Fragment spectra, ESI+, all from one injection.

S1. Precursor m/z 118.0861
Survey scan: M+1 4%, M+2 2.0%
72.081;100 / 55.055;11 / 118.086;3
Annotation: Composition C5H12NO2+; not identified further. Class: Carboxylic acids and derivatives. Retention 0.7 min. Energy setting: 40.
Fragment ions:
118.086: precursor
72.081: C4H10N+ (CH2O2 lost)
55.055: C4H7+ (CH5NO2 lost)

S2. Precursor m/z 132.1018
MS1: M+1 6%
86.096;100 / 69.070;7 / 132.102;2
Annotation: Tentatively Isoleucine, CCC(C)C(N)C(=O)O or a related isomer (C6H13NO2, [M+H]+). Class: Carboxylic acids and derivatives. Retention 0.9 min. Energy setting: 40.
Chance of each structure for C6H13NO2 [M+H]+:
Isoleucine, CCC(C)C(N)C(=O)O, p=32%
Leucine, CC(C)CC(N)C(=O)O, p=9%
Norleucine, CCCCC(N)C(=O)O, p=3%
none of these, p=56%
Fragment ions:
132.102: precursor
86.096: C5H12N+ (CH2O2 lost)
69.070: C5H9+ (CH5NO2 lost)

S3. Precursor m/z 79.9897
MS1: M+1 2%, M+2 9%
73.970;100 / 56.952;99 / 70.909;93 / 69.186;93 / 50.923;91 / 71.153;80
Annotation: Likely inorganic or metal-containing ion. Retention 1.2 min. Energy setting: 40.

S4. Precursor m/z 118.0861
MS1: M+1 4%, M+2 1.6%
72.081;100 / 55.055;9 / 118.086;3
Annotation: Composition C5H12NO2+; not identified further. Retention 1.5 min. Energy setting: 40.
Fragment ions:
118.086: precursor
72.081: C4H10N+ (CH2O2 lost)
55.055: C4H7+ (CH5NO2 lost)

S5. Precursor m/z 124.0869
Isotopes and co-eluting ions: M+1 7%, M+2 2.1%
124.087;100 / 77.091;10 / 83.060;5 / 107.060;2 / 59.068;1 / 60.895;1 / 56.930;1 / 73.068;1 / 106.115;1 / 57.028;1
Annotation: Composition C6H10N3+; not identified further. Retention 2.1 min. Energy setting: 40.

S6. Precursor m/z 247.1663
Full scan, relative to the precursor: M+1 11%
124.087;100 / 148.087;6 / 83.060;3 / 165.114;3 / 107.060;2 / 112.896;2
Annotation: Ion formula probably C12H19N6+. Retention 2.4 min. Energy setting: 40.
Fragment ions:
148.087: C8H10N3+ (C4H9N3 lost)
124.087: C6H10N3+ (C6H9N3 lost)

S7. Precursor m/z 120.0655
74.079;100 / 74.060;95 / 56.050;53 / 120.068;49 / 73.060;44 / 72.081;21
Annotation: Neutral losses: CH2O2 to 74.060, CH2O2 + H2O to 56.050. Small ions: 74.060 C3H8NO+, 72.081 C4H10N+, 56.050 C3H6N+. The spectrum may be mixed. Retention 2.6 min. Energy setting: 40.

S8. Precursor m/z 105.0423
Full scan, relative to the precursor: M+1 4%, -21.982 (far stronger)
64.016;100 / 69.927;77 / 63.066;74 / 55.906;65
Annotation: Ion formula probably C4H6N2Na+. Some main peaks are unassigned, so the spectrum may be mixed. Retention 2.8 min. Energy setting: 40.

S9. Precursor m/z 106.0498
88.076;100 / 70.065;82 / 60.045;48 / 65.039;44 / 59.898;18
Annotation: Likely formula C3H7NO3 ([M+H]+, ion C3H8NO3+). Some main peaks are unassigned, so the spectrum may be mixed. Retention 3.5 min. Energy setting: 40.

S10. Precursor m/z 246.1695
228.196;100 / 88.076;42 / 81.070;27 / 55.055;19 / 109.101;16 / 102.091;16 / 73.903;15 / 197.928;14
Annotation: Small ions: 109.101 C8H13+, 102.091 C5H12NO+, 88.076 C4H10NO+, 81.070 C6H9+, 55.055 C4H7+. Retention 3.6 min. Energy setting: 40.

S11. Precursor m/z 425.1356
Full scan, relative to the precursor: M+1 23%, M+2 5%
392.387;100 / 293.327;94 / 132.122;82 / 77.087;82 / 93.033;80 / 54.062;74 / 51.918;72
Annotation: Composition C22H26KO6+; not identified further. This ion alone may not settle the call. Some main peaks are unassigned, so the spectrum may be mixed. Retention 3.7 min. Energy setting: 40.

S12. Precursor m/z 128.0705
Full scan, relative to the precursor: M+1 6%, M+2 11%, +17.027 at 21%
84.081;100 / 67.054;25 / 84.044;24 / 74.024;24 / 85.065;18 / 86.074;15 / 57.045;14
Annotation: Ion formula probably C6H10NO2+. Retention 3.7 min. Energy setting: 40.
Fragment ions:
85.065: C5H9O+ (HNCO lost)
84.081: C5H10N+ (CO2 lost)
84.044: C4H6NO+ (C2H4O lost)
74.024: C2H4NO2+ (C4H6 lost)
67.054: C5H7+ (CH3NO2 lost)

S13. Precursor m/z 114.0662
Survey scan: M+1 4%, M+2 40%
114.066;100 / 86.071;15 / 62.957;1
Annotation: Likely formula C4H7N3O ([M+H]+, ion C4H8N3O+). A better scan would help confirm this. Retention 4.0 min. Energy setting: 40.
Chance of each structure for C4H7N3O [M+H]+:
Creatinine, CN1CC(=O)NC1=N, p=25%
none of these, p=75%
Fragment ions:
114.066: precursor
86.071: C3H8N3+ (CO lost)

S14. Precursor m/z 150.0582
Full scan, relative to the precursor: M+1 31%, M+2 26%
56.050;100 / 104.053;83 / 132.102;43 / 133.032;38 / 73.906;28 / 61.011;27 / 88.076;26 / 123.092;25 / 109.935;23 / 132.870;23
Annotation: Neutral losses: NH3 to 133.032, CH2O2 to 104.053. Small ions: 88.076 C4H10NO+, 56.050 C3H6N+. Retention 4.2 min. Energy setting: 40.

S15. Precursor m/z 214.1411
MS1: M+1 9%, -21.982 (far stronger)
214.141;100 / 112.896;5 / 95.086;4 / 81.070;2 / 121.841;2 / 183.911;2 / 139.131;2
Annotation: Composition C9H21NNaO3+; not identified further. This ion alone may not settle the call. Retention 4.5 min. Energy setting: 40.

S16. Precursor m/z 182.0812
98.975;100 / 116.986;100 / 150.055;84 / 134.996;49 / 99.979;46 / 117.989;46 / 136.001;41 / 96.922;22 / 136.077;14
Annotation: Ion formula probably C9H12NO3+. Some main peaks are unassigned, so the spectrum may be mixed. The spectrum may be mixed. Retention 4.6 min. Energy setting: 40.

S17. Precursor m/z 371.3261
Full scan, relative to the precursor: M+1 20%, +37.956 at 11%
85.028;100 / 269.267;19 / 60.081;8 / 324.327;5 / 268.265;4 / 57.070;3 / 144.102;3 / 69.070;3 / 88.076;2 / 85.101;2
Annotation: Ion formula probably C21H43N2O3+. Class: Fatty Acyls. Retention 5.4 min. Energy setting: 40.
Fragment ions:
85.028: C4H5O2+
60.081: C3H10N+

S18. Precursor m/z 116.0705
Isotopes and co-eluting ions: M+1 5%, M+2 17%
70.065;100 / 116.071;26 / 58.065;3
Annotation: Tentatively Proline, O=C(O)C1CCCN1 (C5H9NO2, [M+H]+). Retention 5.5 min. Energy setting: 40.
Chance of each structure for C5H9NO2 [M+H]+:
Proline, O=C(O)C1CCCN1, p=59%
none of these, p=41%
Fragment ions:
116.071: precursor
70.065: C4H8N+ (CH2O2 lost)

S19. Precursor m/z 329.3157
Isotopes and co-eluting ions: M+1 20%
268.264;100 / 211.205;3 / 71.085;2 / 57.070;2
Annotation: [M+H]+ of C19H40N2O2; probably N,N-dimethyl-3-(tetradecanoylamino)propan-1-amine oxide, CCCCCCCCCCCCCC(=O)NCCC[N+](C)(C)[O-] or a near isomer. Class: Fatty Acyls. Retention 5.5 min. Energy setting: 40.
Chance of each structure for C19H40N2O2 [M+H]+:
N,N-dimethyl-3-(tetradecanoylamino)propan-1-amine oxide, CCCCCCCCCCCCCC(=O)NCCC[N+](C)(C)[O-], p=78%
none of these, p=22%
Fragment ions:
268.264: C17H34NO+ (C2H7NO lost)

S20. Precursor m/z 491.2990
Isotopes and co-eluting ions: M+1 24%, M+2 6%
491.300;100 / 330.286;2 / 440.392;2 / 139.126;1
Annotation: Composition C24H44KN4O4+; not identified further. This ion alone may not settle the call. Retention 5.8 min. Energy setting: 40.

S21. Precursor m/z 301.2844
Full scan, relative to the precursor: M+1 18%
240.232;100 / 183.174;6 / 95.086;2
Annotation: [M+H]+ of C17H36N2O2; probably lauramidopropyl dimethylamine oxide, CCCCCCCCCCCC(=O)NCCC[N+](C)(C)[O-] or a near isomer. Class: Fatty Acyls. Retention 5.8 min. Energy setting: 40.
Chance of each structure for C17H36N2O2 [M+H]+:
lauramidopropyl dimethylamine oxide, CCCCCCCCCCCC(=O)NCCC[N+](C)(C)[O-], p=77%
none of these, p=23%
Fragment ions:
240.232: C15H30NO+ (C2H7NO lost)
183.174: C12H23O+ (C5H14N2O lost)

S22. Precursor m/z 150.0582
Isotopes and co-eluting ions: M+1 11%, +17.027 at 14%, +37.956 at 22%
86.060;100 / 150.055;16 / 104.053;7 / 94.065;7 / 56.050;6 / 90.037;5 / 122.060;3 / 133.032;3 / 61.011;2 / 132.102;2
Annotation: Tentatively Methionine, CSCCC(N)C(=O)O (C5H11NO2S, [M+H]+). Retention 6.2 min. Energy setting: 40.
Chance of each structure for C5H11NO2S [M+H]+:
Methionine, CSCCC(N)C(=O)O, p=56%
none of these, p=44%
Fragment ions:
104.053: C4H10NS+ (CH2O2 lost)
90.037: C3H8NS+ (C2H4O2 lost)
86.060: C4H8NO+ (CH4OS lost)
56.050: C3H6N+ (C2H6O2S lost)

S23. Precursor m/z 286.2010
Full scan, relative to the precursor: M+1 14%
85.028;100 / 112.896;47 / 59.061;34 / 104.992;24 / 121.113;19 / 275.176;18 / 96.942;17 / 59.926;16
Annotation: Ion formula probably C15H28NO4+. Some main peaks are unassigned, so the spectrum may be mixed. Retention 6.3 min. Energy setting: 40.

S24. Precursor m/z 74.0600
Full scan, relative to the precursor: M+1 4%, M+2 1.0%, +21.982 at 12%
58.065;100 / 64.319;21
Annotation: Composition C3H8NO+; not identified further. A better scan would help confirm this. Retention 6.5 min. Energy setting: 40.

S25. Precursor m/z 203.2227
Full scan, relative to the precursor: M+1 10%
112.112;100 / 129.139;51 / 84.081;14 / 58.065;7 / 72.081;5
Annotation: Composition C10H27N4+; not identified further. Some main peaks are unassigned, so the spectrum may be mixed. Retention 6.7 min. Energy setting: 40.

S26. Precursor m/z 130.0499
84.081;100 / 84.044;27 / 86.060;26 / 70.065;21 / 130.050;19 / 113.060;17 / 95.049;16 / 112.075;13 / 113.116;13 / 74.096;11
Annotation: Ion formula probably C5H8NO3+. The spectrum may be mixed. Retention 6.7 min. Energy setting: 40.

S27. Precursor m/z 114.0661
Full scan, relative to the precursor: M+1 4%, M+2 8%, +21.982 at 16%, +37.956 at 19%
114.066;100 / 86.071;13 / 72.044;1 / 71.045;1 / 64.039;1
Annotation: Likely formula C4H7N3O ([M+H]+, ion C4H8N3O+). Retention 6.7 min. Energy setting: 40.
Chance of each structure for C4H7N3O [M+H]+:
Creatinine, Cn1cc(O)nc1N, p=28%
none of these, p=72%
Fragment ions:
114.066: precursor
86.071: C3H8N3+ (CO lost)
72.044: C3H6NO+ (CH2N2 lost)

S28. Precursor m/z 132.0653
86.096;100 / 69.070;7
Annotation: Composition C5H10NO3+; not identified further. A better scan would help confirm this. Some main peaks are unassigned, so the spectrum may be mixed. The spectrum may be mixed. Retention 6.8 min. Energy setting: 40.

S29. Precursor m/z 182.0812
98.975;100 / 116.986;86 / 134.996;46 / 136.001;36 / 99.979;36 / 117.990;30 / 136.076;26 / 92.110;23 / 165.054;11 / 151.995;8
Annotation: Ion formula probably C9H12NO3+. The call may need more than this one scan. Some main peaks are unassigned, so the spectrum may be mixed. The spectrum may be mixed. Retention 7.2 min. Energy setting: 40.

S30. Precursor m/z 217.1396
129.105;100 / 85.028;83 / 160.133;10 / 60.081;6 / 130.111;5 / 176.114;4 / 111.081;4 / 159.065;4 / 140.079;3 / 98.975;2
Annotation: No annotation. Retention 7.2 min. Energy setting: 40.

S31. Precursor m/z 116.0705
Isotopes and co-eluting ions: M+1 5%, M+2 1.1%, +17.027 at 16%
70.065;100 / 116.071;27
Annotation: Likely formula C5H9NO2 ([M+H]+, ion C5H10NO2+). Class: Carboxylic acids and derivatives. Retention 7.4 min. Energy setting: 40.
Chance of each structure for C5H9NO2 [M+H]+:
Proline, O=C(O)C1CCCN1, p=34%
none of these, p=66%
Fragment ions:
116.071: precursor
70.065: C4H8N+ (CH2O2 lost)

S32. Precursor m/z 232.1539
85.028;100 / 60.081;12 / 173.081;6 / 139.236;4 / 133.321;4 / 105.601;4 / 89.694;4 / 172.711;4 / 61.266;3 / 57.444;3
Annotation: Composition C11H22NO4+; not identified further. Retention 7.5 min. Energy setting: 40.
Fragment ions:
173.081: C8H13O4+ (C3H9N lost)
85.028: C4H5O2+ (C7H17NO2 lost)
60.081: C3H10N+ (C8H12O4 lost)

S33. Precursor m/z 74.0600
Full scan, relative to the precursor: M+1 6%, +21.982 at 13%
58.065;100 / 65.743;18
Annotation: Composition C3H8NO+; not identified further. May be an in-source fragment. Retention 7.5 min. Energy setting: 40.

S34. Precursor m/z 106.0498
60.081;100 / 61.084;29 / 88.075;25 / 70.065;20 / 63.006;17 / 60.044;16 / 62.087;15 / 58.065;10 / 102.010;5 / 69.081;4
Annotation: Likely formula C3H7NO3 ([M+H]+, ion C3H8NO3+). Retention 7.7 min. Energy setting: 40.

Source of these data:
Organism or sample type: Mus musculus
Instrument: Thermo Q Exactive Orbitrap
Sample: time: 2 hours after treatment; dose: 100 mg/kg; material: tumor interstitial fluid (pancreatic ductal adenocarcinoma); treatment: arginase inhibitor CB-1158; chromatography: HILIC; XBridge Amide (100 x 4.6mm,3.5um)
Data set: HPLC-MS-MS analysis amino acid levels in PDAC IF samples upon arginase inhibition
